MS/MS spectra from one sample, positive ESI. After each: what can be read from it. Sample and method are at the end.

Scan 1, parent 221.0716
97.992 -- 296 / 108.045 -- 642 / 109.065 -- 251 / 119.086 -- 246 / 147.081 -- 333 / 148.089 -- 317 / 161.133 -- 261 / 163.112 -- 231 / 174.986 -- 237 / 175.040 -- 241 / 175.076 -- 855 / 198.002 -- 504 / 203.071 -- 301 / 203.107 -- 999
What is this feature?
Small ions: 119.086 C9H11+, 109.065 C7H9O+. RT 717 s.

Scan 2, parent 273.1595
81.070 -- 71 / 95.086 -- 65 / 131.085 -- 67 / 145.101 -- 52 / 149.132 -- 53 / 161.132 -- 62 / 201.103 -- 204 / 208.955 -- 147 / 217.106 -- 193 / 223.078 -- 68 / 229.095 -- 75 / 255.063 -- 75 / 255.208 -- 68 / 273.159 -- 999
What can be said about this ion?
Small ions: 95.086 C7H11+, 81.070 C6H9+. RT 718 s.

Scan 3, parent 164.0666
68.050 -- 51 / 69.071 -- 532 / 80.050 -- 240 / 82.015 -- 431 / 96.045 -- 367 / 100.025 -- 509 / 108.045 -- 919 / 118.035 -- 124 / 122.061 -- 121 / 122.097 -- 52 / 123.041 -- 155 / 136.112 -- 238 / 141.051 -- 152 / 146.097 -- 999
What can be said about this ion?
Small ions: 96.045 C5H6NO+. RT 718 s.

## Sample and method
Source given for the study: cereal vinegar sediment (food)
Instrument: Q Exactive HF-X
Sample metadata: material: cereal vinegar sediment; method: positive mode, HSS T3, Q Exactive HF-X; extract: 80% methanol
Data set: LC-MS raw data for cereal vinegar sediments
Keywords: cereal vinegar sediment, LC-MS
